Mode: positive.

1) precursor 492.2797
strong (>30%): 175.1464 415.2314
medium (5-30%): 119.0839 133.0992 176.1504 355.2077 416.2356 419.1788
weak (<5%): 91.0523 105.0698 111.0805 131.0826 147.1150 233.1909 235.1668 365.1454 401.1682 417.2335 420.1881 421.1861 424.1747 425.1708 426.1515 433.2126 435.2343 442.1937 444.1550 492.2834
Ion formula C23H42NO10+; adduct and structure open. This scan alone may not settle the call. RT 324 s.

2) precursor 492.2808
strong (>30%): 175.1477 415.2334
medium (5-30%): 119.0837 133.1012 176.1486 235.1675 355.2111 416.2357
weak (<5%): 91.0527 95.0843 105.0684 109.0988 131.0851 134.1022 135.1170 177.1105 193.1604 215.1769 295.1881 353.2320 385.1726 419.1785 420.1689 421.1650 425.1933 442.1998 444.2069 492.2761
C23H42NO10+; most likely C23H38O10 as [M+NH4]+. No structure assigned. Class: Carboxylic acids and derivatives. RT 325 s.
Peak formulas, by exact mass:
- 492.2761: precursor
- 415.2334: C21H35O8+ (C2H7NO2 lost)
- 355.2111: C19H31O6+
- 235.1675: C15H23O2+
- 175.1477: C13H19+
- 133.1012: C10H13+
Candidates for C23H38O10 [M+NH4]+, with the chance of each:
- (4,6,7,9-tetraacetyloxy-5-propyldecan-2-yl) acetate, CCCC(C(CC(C)OC(C)=O)OC(C)=O)C(OC(C)=O)C(CC(C)OC(C)=O)OC(C)=O, p=0.09
- CCCC(CC(CC(CC(CC(C)OC(C)=O)OC(C)=O)OC(C)=O)OC(C)=O)OC(C)=O (in silico), p=0.05
- not listed, p=0.86

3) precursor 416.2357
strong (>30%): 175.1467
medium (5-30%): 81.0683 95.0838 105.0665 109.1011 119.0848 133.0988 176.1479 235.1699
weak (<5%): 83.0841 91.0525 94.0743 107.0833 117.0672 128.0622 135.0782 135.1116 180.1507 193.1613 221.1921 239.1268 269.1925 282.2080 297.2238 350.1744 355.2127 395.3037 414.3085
C23H34N3O2S+; most likely C23H33N3O2S as [M+H]+. No structure assigned. RT 326 s.
Peak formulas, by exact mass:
- 235.1699: C15H23O2+
- 175.1467: C13H19+
- 119.0848: C9H11+
- 109.1011: C8H13+
- 105.0665: C3H9N2O2+
Candidates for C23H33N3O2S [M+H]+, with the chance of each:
- Cc1cc(C(C)(C)C)cc(C)c1CN1CCN(c2ccc(S(N)(=O)=O)cc2)CC1, p=0.53
- not listed, p=0.47

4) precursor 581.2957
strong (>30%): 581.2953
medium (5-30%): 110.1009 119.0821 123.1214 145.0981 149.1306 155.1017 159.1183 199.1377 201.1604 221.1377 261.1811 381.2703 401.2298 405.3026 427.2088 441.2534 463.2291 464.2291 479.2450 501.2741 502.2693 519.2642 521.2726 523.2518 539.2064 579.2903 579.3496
Tentative composition C30H45O11+. This scan alone may not settle the call. RT 327 s.

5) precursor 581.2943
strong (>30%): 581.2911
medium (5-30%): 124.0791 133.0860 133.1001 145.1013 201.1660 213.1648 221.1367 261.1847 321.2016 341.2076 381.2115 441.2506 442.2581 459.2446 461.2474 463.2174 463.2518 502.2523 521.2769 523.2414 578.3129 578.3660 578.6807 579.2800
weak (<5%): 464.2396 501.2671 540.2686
Tentative composition C30H45O11+. This scan alone may not settle the call. RT 328 s.

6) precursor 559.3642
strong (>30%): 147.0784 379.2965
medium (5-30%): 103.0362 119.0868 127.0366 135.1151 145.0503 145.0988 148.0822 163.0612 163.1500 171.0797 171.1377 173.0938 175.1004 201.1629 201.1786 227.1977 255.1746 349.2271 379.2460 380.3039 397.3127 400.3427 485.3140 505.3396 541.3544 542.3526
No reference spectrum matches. No formula scored well. Neutral losses: H2O to 541.3544, C6H10O5 to 397.3127. RT 329 s.

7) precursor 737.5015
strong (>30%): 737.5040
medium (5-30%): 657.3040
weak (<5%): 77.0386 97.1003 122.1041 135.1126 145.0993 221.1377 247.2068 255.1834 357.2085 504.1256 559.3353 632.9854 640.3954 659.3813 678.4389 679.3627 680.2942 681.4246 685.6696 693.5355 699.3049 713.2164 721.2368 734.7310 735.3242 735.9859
Tentative composition C36H74NaO13+. This ion alone may not settle the call. RT 330 s.

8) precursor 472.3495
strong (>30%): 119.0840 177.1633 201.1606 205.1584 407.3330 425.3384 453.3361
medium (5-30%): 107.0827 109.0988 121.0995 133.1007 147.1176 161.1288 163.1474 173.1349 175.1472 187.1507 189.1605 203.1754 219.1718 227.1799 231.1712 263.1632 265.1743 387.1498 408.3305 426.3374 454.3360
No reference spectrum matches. No formula scored well. Fragments with one fitting formula: 163.1474 C12H19+, 133.1007 C10H13+. RT 331 s.

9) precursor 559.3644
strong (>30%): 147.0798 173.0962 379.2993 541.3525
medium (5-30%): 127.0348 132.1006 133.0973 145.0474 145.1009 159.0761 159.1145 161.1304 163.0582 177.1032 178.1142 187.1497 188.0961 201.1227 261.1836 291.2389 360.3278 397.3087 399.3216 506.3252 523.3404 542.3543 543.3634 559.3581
Tentative composition C33H51O7+. RT 331 s.
Peak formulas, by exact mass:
- 559.3581: precursor
- 541.3525: C33H49O6+ (H2O lost)
- 523.3404: C33H47O5+ (2 H2O lost)
- 506.3252: C29H46O7+•
- 397.3087: C27H41O2+
- 379.2993: C27H39O+
- 261.1836: C17H25O2+
- 173.0962: C12H13O+
- 147.0798: C10H11O+
- 145.1009: C11H13+
Candidates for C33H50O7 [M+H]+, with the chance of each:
- Milbemycin beta2, CCC1OC2(CCC1C)CC1CC(CC=C(C)CC(C)C=CC=C(CO)C3(O)CC(OC)C(C)=CC3C(=O)O1)O2, p=0.10
- not listed, p=0.90

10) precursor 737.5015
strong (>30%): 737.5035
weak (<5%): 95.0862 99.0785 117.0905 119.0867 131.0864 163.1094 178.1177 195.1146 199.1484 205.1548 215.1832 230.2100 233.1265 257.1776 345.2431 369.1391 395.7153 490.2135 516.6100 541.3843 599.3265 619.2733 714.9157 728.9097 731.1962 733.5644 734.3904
Ion formula C36H74NaO13+; adduct and structure open. This ion alone may not settle the call. RT 331 s.

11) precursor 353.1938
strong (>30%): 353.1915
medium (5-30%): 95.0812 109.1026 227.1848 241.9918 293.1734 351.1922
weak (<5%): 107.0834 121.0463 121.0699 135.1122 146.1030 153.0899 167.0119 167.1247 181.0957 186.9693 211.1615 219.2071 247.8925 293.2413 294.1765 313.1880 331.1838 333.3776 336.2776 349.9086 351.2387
Tentative composition C17H30NaO6+. RT 331 s.

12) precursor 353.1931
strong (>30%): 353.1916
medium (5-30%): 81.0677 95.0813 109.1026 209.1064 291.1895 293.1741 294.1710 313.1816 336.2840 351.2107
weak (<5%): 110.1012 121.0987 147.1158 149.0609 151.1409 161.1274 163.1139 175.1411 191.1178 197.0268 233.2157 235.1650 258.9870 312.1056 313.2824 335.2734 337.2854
Tentative composition C17H30NaO6+. RT 332 s.

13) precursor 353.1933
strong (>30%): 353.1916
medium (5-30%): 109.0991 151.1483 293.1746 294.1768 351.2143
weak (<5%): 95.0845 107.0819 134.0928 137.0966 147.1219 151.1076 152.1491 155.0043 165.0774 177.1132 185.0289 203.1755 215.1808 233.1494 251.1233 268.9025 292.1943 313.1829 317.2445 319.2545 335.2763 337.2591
Tentative composition C17H30NaO6+. RT 332 s.
Peak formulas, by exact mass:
- 353.1916: precursor
- 293.1746: C17H25O4+ (H5NaO2 lost)
- 251.1233: C12H20NaO4+
- 233.1494: C13H22NaO2+
- 151.1483: C11H19+
- 137.0966: C9H13O+
- 95.0845: C7H11+

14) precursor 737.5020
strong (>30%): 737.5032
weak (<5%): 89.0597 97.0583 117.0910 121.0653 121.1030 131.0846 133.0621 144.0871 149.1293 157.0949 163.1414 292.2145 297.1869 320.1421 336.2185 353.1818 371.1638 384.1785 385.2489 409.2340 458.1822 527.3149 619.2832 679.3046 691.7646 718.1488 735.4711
Ion formula C36H74NaO13+; adduct and structure open. This ion alone may not settle the call. RT 333 s.

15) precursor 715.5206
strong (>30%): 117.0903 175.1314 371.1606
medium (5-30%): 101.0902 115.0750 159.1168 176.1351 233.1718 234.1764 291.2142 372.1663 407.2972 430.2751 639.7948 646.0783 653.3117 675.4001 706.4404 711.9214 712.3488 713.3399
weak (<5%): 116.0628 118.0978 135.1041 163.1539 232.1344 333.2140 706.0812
Tentatively PPG (12), CC(O)COC(C)COC(C)COC(C)COC(C)COC(C)COC(C)COC(C)COC(C)COC(C)COC(C)COC(C)CO (C36H74O13, [M+H]+). Class: Organooxygen compounds. RT 333 s.
Peak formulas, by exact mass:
- 407.2972: C21H43O7+
- 291.2142: C15H31O5+
- 175.1314: C9H19O3+
- 159.1168: C12H15+
- 117.0903: C6H13O2+
- 115.0750: C6H11O2+
Candidates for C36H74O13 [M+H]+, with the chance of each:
- PPG (12), CC(O)COC(C)COC(C)COC(C)COC(C)COC(C)COC(C)COC(C)COC(C)COC(C)COC(C)COC(C)CO, p=0.63
- not listed, p=0.37

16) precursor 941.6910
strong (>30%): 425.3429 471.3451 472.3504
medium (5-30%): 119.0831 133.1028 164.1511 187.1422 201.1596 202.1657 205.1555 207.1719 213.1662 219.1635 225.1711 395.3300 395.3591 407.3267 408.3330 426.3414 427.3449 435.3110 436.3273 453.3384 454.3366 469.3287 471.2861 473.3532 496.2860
Tentative composition C60H93O8+. This scan alone may not settle the call. RT 333 s.
Peak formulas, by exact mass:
- 471.3451: C30H47O4+
- 471.2861: C32H39O3+
- 469.3287: C30H45O4+
- 453.3384: C23H49O8+
- 435.3110: C26H43O5+
- 425.3429: C29H45O2+
- 395.3300: C28H43O+
Candidates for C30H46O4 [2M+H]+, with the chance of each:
- enoxolone, CC1(C(=O)O)CCC2(C)CCC3(C)C(=CC(=O)C4C5(C)CCC(O)C(C)(C)C5CCC43C)C2C1, p=0.30
- CC1(C)CCC2(C(=O)O)CCC3(C)C(=CC(=O)C4C5(C)CCC(O)C(C)(C)C5CCC43C)C2C1, p=0.09
- Obtusilin, CC1CCC2(C(=O)O)CCC3(C)C(=CC(=O)C4C5(C)CCC(O)C(C)(C)C5CCC43C)C2C1C, p=0.06
- CC1(C(=O)O)CCC2(C)CCC3(C)C(=CC(=O)C4C5(C)C(O)CCC(C)(C)C5CCC43C)C2C1, p=0.04
- not listed, p=0.51

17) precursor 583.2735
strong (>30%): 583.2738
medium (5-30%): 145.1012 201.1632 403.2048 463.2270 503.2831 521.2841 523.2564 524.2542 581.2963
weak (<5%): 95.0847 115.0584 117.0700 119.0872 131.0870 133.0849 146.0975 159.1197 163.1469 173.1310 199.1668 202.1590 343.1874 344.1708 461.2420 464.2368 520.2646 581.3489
Tentative composition C27H44NaO12+. This scan alone may not settle the call. RT 333 s.

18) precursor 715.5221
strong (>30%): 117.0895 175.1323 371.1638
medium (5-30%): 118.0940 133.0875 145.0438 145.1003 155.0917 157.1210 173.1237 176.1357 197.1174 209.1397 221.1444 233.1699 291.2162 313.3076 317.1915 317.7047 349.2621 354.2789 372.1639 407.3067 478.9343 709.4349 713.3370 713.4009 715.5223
Ion formula C36H75O13+; adduct and structure open. RT 334 s.

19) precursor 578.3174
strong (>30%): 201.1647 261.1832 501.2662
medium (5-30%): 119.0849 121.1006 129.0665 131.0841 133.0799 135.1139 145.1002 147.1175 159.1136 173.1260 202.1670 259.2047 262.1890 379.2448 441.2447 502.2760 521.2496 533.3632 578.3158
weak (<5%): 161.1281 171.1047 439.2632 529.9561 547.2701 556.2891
Tentative composition C27H48NO12+. RT 334 s.
Peak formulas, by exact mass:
- 578.3158: precursor
- 502.2760: C25H42O10+•
- 501.2662: C25H41O10+ (C2H7NO2 lost)
- 441.2447: C23H37O8+
- 379.2448: C22H35O5+
- 261.1832: C17H25O2+
- 259.2047: C18H27O+
- 201.1647: C15H21+
- 147.1175: C11H15+
- 145.1002: C11H13+
- 121.1006: C9H13+
- 119.0849: C9H11+

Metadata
Sample origin: Homo sapiens
Acquired on: maXis
Study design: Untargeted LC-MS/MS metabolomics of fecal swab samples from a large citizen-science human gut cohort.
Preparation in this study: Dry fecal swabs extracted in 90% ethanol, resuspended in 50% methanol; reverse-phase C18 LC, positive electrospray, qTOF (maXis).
Sample: material: feces; extract: 90% ethanol, resuspended in 50% methanol
Data set: AmericanGut3K dataset
Accession: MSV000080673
